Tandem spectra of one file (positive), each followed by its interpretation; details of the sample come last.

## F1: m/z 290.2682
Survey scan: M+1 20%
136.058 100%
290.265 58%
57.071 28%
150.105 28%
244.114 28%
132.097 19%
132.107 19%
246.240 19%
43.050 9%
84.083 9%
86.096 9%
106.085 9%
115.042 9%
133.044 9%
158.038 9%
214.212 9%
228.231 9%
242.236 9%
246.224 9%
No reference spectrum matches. No confident formula. Fragments with one fitting formula: 106.085 C4H12NO2+, 86.096 C5H12N+, 57.071 C4H9+. Elutes at 162 s.

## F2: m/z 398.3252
85.027 100% = C4H5O2+
136.062 49%
398.330 35% = C23H44NO4+ precursor
60.080 11% = C3H10N+
339.257 5%
237.221 4%
144.100 3%
97.028 2%
219.206 2%
121.100 2%
255.161 2%
266.114 2%
83.090 1%
109.105 1%
119.037 1%
167.141 1%
137.064 1%
57.071 1%
69.069 1%
81.064 1%
97.100 1%
135.115 1%
149.131 1%
283.191 1%
297.208 1%
Ion formula C23H44NO4+; adduct and structure open. This scan alone may not settle the call. Elutes at 171 s.

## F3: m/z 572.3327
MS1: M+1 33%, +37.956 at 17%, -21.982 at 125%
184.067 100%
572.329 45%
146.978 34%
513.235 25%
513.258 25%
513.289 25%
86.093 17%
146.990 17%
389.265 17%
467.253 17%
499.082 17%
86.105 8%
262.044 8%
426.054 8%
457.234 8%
Ion formula C27H52NNaO8P+; adduct and structure open. This scan alone may not settle the call. Elutes at 161 s.

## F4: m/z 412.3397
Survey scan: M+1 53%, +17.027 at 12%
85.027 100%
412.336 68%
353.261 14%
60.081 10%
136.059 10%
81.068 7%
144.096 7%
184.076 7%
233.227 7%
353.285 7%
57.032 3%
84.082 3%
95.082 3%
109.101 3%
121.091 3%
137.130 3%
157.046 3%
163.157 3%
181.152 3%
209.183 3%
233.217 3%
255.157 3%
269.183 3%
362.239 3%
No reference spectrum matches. Candidate ion formulas, none certain: C24H46NO4+ (score 0.57, explains 47%). Assuming C24H46NO4+: peaks explained: 233.227 C17H29+, 136.059 C4H10NO4+, 85.027 C4H5O2+, 60.081 C3H10N+. Elutes at 169 s.

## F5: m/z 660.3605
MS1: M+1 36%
601.292 100% = C28H51KO9P+ (loss of C3H9N)
660.354 47%
601.323 36% = C29H55KO8P+ (loss of C2H5NO)
622.414 24%
184.067 12%
477.306 12%
601.247 12%
622.442 12%
Probably PC 23:1;O, C31H60NO9P, as [M+K]+. Another ion of the same compound would help confirm this. Elutes at 162 s.

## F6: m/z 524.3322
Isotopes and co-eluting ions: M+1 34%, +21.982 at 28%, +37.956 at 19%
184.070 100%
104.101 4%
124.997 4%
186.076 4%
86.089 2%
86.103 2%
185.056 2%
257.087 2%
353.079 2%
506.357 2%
Ion formula C25H51NO8P+; adduct and structure open. This scan alone may not settle the call. Elutes at 166 s.

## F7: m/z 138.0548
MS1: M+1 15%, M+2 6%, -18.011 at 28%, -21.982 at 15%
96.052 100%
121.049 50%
Ion formula C7H8NO2+; adduct and structure open. This scan alone may not settle the call. Some main peaks are unassigned, so the spectrum may be mixed. Elutes at 161 s.

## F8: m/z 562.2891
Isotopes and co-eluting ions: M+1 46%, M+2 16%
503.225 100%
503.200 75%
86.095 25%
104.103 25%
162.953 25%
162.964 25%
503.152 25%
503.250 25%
Ion formula C25H50KNO8P+; adduct and structure open. Another ion of the same compound would help confirm this. Elutes at 166 s.

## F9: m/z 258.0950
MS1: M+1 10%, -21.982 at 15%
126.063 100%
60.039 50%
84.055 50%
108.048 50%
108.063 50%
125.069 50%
Ion formula C9H17NNaO6+; adduct and structure open. Another ion of the same compound would help confirm this. Elutes at 162 s.

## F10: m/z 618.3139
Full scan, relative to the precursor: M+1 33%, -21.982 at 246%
559.230 100%
435.243 67% = C23H41KO3P+
435.257 67%
559.280 67% = C26H49KO8P+ (loss of C2H5NO)
146.971 33%
184.067 33%
513.226 33%
Ion formula probably C28H54KNO9P+. Another ion of the same compound would help confirm this. Elutes at 163 s.

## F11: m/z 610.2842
355.060 100%
551.214 62% = C24H42KNaO8P+ (loss of C3H9N)
184.074 37%
221.080 37% = C12H13O4+
281.055 37%
162.954 25%
184.065 25%
281.039 25%
551.188 25%
86.087 12%
133.084 12%
162.944 12%
185.075 12%
353.964 12%
371.111 12%
415.018 12%
427.238 12%
489.052 12%
574.133 12%
Ion formula probably C27H51KNNaO8P+. Another ion of the same compound would help confirm this. The spectrum may be mixed. Elutes at 164 s.

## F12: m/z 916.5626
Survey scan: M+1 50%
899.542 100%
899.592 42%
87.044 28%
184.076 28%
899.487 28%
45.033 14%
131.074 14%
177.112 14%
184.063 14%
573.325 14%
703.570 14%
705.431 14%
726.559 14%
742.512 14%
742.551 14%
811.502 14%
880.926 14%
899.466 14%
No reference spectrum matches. No confident formula. Precursor loses NH3 to 899.542. Fragments with one fitting formula: 87.044 C4H7O2+, 45.033 C2H5O+. Elutes at 165 s.

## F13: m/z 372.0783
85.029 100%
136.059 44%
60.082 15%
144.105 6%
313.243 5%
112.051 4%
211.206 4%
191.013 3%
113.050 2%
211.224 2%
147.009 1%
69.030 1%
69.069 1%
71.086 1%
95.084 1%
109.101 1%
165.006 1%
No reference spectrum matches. Candidate ion formulas, none certain: C10H19N3O10P+ (score 0.09, explains 81%). Fragments with one fitting formula: 85.029 C4H5O2+, 60.082 C3H10N+. The spectrum may be mixed. Elutes at 170 s.

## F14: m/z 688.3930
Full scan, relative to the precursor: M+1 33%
688.400 100% = C33H64KNO9P+ precursor
629.322 75% = C30H55KO9P+ (loss of C3H9N)
672.397 15%
672.423 15%
505.320 10% = C28H51KO3P+
505.345 10%
547.482 10%
613.371 10%
86.088 5%
162.951 5%
325.259 5%
613.312 5%
629.248 5%
Ion formula probably C33H64KNO9P+. Class: Glycerophospholipids. Another ion of the same compound would help confirm this. Elutes at 159 s.

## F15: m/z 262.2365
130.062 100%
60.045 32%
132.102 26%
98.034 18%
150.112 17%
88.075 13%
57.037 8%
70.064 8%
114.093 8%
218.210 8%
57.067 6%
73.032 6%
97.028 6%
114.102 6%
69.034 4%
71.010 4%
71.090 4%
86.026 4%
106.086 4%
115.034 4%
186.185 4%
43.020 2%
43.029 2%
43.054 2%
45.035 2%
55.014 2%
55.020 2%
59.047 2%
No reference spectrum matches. Candidate ion formulas, none certain: C14H32NO3+ (score 0.41, explains 69%). Fragments with one fitting formula: 150.112 C6H16NO3+, 88.075 C4H10NO+, 60.045 C2H6NO+. Elutes at 168 s.

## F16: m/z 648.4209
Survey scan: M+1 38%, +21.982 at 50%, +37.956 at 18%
184.065 100%
648.420 53% = C33H63NO9P+ precursor
426.333 8% = C21H49NO5P+
60.077 4%
426.373 4%
465.374 4%
500.269 4%
589.296 4%
Tentatively the lipid PS 27:0 (C33H64NO10P, [M+H-H2O]+). This scan alone may not settle the call. Elutes at 159 s.

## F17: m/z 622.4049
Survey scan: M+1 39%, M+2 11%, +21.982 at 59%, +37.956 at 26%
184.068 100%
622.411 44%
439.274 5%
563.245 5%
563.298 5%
Ion formula probably C31H61NO9P+. This scan alone may not settle the call. Some main peaks are unassigned, so the spectrum may be mixed. Elutes at 162 s.

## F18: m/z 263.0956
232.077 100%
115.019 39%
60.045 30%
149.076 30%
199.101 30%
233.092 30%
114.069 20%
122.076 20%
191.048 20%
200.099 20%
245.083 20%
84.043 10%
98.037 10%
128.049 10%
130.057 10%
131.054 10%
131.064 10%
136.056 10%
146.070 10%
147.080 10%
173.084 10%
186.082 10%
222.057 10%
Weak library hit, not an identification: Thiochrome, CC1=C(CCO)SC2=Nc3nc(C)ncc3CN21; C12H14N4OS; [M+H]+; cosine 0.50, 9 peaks. No confident formula. Precursor loses C2H8NO4P to 122.076. Fragments with one fitting formula: 60.045 C2H6NO+. Elutes at 164 s.

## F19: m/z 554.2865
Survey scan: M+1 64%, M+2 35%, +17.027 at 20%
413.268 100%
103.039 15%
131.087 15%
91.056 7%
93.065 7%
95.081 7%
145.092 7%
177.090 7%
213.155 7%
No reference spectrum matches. No confident formula. Precursor loses C2H8NO4P to 413.268. Fragments with one fitting formula: 103.039 C4H7O3+. Elutes at 166 s.

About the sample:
Species: Homo sapiens
Mass spectrometer: ABI Sciex 6600 TripleTOF
Sample: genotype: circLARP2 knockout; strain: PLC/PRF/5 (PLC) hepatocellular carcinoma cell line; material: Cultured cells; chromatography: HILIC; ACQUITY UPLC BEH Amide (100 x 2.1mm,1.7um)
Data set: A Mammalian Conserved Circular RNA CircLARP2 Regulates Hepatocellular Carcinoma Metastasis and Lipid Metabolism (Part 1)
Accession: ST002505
